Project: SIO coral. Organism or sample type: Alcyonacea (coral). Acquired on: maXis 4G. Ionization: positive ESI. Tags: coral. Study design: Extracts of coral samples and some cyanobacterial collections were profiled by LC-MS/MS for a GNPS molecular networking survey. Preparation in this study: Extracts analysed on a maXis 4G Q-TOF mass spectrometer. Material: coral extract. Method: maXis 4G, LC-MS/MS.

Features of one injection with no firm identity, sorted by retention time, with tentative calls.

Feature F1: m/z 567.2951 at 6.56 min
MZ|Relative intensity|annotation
269.154|2|C18H21O2+
274.166|2|C16H22N2O2+•
393.214|2|
407.218|3|C24H29N3O3+•
408.224|1|
421.238|19|C28H29N4+
421.302|2|
422.246|11|C30H32NO+
435.249|5|C26H33N3O3+•
437.265|3|C26H35N3O3+•
451.203|3|C32H25N3+•
465.229|3|
466.239|4|
476.255|3|
477.253|3|C32H33N2O2+ (C2H6N2O2 lost)
479.242|14|C30H31N4O2+ (C4H8O2 lost)
480.246|5|
493.256|3|C31H33N4O2+ (C3H6O2 lost)
494.265|18|C33H36NO3+ (CH3N3O lost)
495.173|2|
495.272|6|
496.274|2|
507.275|2|C32H35N4O2+ (C2H4O2 lost)
538.255|3|C32H34N4O4+•
552.282|3|
565.356|2|
567.295|100|C34H39N4O4+ precursor
Annotation: Likely formula C34H38N4O4 ([M+H]+, ion C34H39N4O4+). (p = 0.85)

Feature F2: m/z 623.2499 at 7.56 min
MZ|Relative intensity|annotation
307.225|6|
367.198|9|
368.199|7|C26H26NO+
446.245|9|
447.253|14|
475.988|7|
477.227|18|
478.233|12|
490.183|7|C28H28NO7+
491.157|9|C30H23N2O5+
491.208|68|C30H27N4O3+
492.210|28|
493.223|8|
501.229|12|C32H29N4O2+
502.231|10|C29H32N3O5+
503.205|10|
508.269|6|
534.227|6|C34H32NO5+ (CH3N3O2 lost)
535.233|6|C32H31N4O4+ (C3H4O3 lost)
536.238|63|
536.606|6|
537.247|25|C32H33N4O4+ (C3H2O3 lost)
552.267|6|
563.228|18|C33H31N4O5+ (C2H4O2 lost)
564.238|7|
579.260|7|C34H35N4O5+ (CO2 lost)
589.730|6|
623.249|100|C35H35N4O7+ precursor
Annotation: Ion formula probably C35H35N4O7+. (p = 0.54).
Chance of each structure for C35H34N4O7 [M+H]+: 0.12 C=CC1=C(C)C2=NC1=CC1=NC(=CC3=NC4=C(C5=NC(=C2)C(C)C5CCC(=O)O)C(O)(C(=O)OC)OC(=O)C4=C3C)C(CC)=C1C (in silico) | 0.88 other

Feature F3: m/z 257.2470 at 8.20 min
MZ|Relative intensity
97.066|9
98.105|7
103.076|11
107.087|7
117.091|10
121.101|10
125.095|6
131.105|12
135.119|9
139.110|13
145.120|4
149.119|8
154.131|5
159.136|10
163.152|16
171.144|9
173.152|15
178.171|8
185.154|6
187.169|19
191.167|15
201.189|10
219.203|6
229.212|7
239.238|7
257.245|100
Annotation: Likely formula C16H32O2 ([M+H]+, ion C16H33O2+).

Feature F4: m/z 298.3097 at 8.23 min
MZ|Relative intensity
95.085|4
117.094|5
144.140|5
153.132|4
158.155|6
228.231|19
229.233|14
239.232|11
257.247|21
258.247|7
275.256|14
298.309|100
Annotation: Ion formula C19H40NO+; adduct and structure open. A better scan would help confirm this.

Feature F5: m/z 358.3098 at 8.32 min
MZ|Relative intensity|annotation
103.052|6|
105.070|58|C8H9+
106.072|4|
109.099|5|
121.099|4|
122.095|8|
125.088|5|
148.073|4|
190.128|5|
204.136|7|
358.308|100|C24H40NO+ precursor
Annotation: Ion formula C24H40NO+; adduct and structure open. A better scan would help confirm this. (p = 0.92)

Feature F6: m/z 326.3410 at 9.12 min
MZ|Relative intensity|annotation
100.076|1|
102.091|2|C5H12NO+
103.094|1|
109.101|1|
116.108|1|
144.138|1|C8H18NO+
145.134|1|
158.154|2|
172.168|1|
200.200|1|
214.221|1|
256.186|1|
256.262|19|C16H34NO+ (C5H10 lost)
257.266|5|
284.294|1|C18H38NO+ (C3H6 lost)
326.341|100|C21H44NO+ precursor
Annotation: Likely amylamine-C16:0, CCCCCCCCCCCCCCCC(=O)NCCCCC or a close isomer (C21H43NO, [M+H]+). A better scan would help confirm this. (p = 0.75).
Chance of each structure for C21H43NO [M+H]+: 0.25 amylamine-C16:0, CCCCCCCCCCCCCCCC(=O)NCCCCC | 0.05 N-dodecylnonanamide, CCCCCCCCCCCCNC(=O)CCCCCCCC | 0.03 N-(3-methylbutyl)hexadecanamide, CCCCCCCCCCCCCCCC(=O)NCCC(C)C | 0.67 other

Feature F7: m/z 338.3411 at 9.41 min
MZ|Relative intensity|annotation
95.086|4|C7H11+
97.065|7|C6H9O+
107.086|6|C8H11+
109.101|4|C8H13+
111.117|3|C8H15+
121.101|4|C9H13+
128.107|4|C7H14NO+
135.119|4|
137.134|3|
142.121|3|
149.133|5|C11H17+
153.126|4|C10H17O+
156.139|7|
167.140|5|
177.163|5|C13H21+
184.169|5|C11H22NO+
191.179|4|
198.188|3|
212.199|5|C13H26NO+
223.209|4|
226.218|6|
240.233|5|C15H30NO+ (C7H14 lost)
261.259|4|
303.304|17|C22H39+ (H2O + NH3 lost)
320.331|3|C22H42N+ (H2O lost)
321.314|28|C22H41O+ (NH3 lost)
322.317|6|
338.341|100|C22H44NO+ precursor
Annotation: Tentatively the lipid FA 22:1 amide (C22H43NO, [M+H]+). (p = 0.57)

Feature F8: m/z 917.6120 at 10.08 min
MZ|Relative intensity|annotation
149.058|19|
163.109|15|
219.176|30|
259.172|12|
365.197|11|
415.173|100|C23H27O7+
416.182|42|C23H28O7+•
417.184|10|
471.235|83|C27H35O7+
472.199|9|
472.241|30|
527.299|79|C31H43O7+
528.303|25|
529.302|14|
563.220|23|
619.291|24|C36H43O9+
637.304|11|
639.423|13|C39H59O7+
675.352|25|C40H51O9+
693.365|16|C40H53O10+
694.367|13|C40H54O10+•
731.412|14|C44H59O9+
732.414|12|
749.424|49|C44H61O10+
750.426|33|
751.432|16|
805.486|17|C48H69O10+
806.488|10|
Annotation: [M+H]+ of C56H84O10; best candidate, uncertain: CC(C)(C)c1cc(CCC(=O)OCC(CO)(COC(=O)CCc2cc(C(C)(C)C)c(O)c(C(C)(C)C)c2)COC(=O)CCc2cc(C(C)(C)C)c(O)c(C(C)(C)C)c2)cc(C(C)(C)C)c1O. (p = 0.64).
Chance of each structure for C56H84O10 [M+H]+: 0.64 CC(C)(C)c1cc(CCC(=O)OCC(CO)(COC(=O)CCc2cc(C(C)(C)C)c(O)c(C(C)(C)C)c2)COC(=O)CCc2cc(C(C)(C)C)c(O)c(C(C)(C)C)c2)cc(C(C)(C)C)c1O | 0.36 other

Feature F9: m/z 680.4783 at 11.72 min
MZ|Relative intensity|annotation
233.178|4|
327.076|3|
355.106|3|
363.173|4|
378.265|3|
383.140|8|C22H24O4P+
384.143|5|
390.261|4|
424.392|3|
439.203|62|C26H32O4P+
440.205|16|
495.265|100|C30H40O4P+
496.269|52|
497.273|9|
498.272|3|
541.276|3|
551.328|56|C34H48O4P+
552.334|15|
553.339|5|
574.376|4|
607.390|16|C38H56O4P+ (C4H11N lost)
608.396|7|
644.466|4|
663.379|6|
663.452|95|C42H64O4P+ (NH3 lost)
664.358|4|
664.455|48|
665.457|17|
Annotation: Likely Tris(2,4-di-tert-butylphenyl)phosphate, CC(C)(C)c1ccc(OP(=O)(Oc2ccc(C(C)(C)C)cc2C(C)(C)C)Oc2ccc(C(C)(C)C)cc2C(C)(C)C)c(C(C)(C)C)c1 (C42H63O4P, [M+NH4]+). (p = 0.83).
Chance of each structure for C42H63O4P [M+NH4]+: 0.83 Tris(2,4-di-tert-butylphenyl)phosphate, CC(C)(C)c1ccc(OP(=O)(Oc2ccc(C(C)(C)C)cc2C(C)(C)C)Oc2ccc(C(C)(C)C)cc2C(C)(C)C)c(C(C)(C)C)c1 | 0.17 other

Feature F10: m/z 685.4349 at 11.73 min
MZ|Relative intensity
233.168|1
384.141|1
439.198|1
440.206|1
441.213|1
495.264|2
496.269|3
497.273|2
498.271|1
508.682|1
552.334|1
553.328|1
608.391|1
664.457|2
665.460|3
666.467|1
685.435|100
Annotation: Likely Tris(2,4-di-tert-butylphenyl)phosphate, CC(C)(C)c1ccc(OP(=O)(Oc2ccc(C(C)(C)C)cc2C(C)(C)C)Oc2ccc(C(C)(C)C)cc2C(C)(C)C)c(C(C)(C)C)c1 (C42H63O4P, [M+Na]+).

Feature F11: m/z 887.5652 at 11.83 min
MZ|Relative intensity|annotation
475.203|4|
485.230|4|
503.243|7|
504.244|6|
513.226|4|
515.243|10|
531.237|49|C33H31N4O3+
532.240|19|
536.242|6|C34H34NO5+
548.237|9|
549.246|33|C33H33N4O4+
550.250|12|
551.255|4|
559.232|32|C34H31N4O4+
560.234|20|
561.237|6|
590.252|5|C37H36NO6+
591.257|100|C35H35N4O5+
592.259|54|
593.265|10|
608.261|18|C35H36N4O6+•
609.267|58|C35H37N4O6+
610.270|27|
611.267|5|
869.561|6|
870.559|5|
871.548|4|
887.565|90|C55H75N4O6+ precursor
Annotation: Ion formula probably C55H75N4O6+. A better scan would help confirm this. (p = 0.69).
Chance of each structure for C55H74N4O6 [M+H]+: 0.24 Bacteriochlorophyll B, CC=C1c2cc3[nH]c4c(c3C)C(=O)C(C(=O)OC)c4c3nc(cc4[nH]c(cc(n2)C1C)c(C(C)=O)c4C)C(C)C3CCC(=O)OCC=C(C)CCCC(C)CCCC(C)CCCC(C)C | 0.03 C=Cc1c2[nH]c(c1C)C=C1NC(=C3c4[nH]c(c(C)c4C(=O)C3C(=O)OC)C=c3[nH]c(c(C=O)c3CC)=C2)C(CCC(=O)OCC=C(C)CCCC(C)CCCC(C)CCCC(C)C)C1C | 0.73 other

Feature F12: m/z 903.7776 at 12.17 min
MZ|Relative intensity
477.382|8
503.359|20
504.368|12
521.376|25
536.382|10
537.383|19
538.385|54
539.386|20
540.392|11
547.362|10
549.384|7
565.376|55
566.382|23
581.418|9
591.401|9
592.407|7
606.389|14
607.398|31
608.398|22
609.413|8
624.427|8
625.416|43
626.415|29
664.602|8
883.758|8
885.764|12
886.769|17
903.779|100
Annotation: Ion formula probably C60H103O5+. A better scan would help confirm this. Much of the strong signal is not assigned to this ion.
